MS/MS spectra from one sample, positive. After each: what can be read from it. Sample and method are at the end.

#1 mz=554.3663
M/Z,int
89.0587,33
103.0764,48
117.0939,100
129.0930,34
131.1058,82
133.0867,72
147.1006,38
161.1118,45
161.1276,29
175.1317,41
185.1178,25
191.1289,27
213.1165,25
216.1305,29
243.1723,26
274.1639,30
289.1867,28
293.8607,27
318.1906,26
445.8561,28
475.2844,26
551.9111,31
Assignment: Low-mass fragments fit 129.0930 C7H13O2+, 89.0587 C4H9O2+. Possible markers: 89.0587 (polyethylene glycol unit). Observed at 5.8 min.

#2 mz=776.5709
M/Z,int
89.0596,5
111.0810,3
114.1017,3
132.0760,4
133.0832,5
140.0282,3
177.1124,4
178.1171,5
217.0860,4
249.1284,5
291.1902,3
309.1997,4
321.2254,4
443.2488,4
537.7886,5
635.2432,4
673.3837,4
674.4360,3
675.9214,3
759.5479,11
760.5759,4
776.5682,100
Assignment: Losses from the precursor: NH3 to 759.5479. Low-mass fragments fit 89.0596 C4H9O2+. Possible markers: 89.0596 (polyethylene glycol unit). Observed at 6.6 min.

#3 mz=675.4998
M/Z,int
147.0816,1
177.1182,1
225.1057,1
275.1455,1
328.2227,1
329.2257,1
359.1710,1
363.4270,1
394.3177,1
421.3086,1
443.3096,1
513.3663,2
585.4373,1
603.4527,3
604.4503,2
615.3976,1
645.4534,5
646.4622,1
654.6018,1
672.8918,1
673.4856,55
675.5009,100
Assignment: Tentative formulas, best first: C37H72O8P+ (87% of fragment height). Observed at 7.8 min.

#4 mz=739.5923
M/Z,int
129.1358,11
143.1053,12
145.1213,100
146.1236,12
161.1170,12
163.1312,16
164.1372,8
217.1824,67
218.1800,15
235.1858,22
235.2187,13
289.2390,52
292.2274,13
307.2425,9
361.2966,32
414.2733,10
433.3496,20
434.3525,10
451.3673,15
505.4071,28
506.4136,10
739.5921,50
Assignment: Low-mass fragments fit 163.1312 C8H19O3+. Observed at 8.4 min.

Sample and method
Source: Homo sapiens
Mass spectrometer: maXis
Method: C18 reverse phase, ESI positive, maXis
Material: facial skin swab
Extract: ethanol-water 1:1
Clinical group: healthy
Data set: Shiseido skin samples
Keywords: skin, beauty products
Accession: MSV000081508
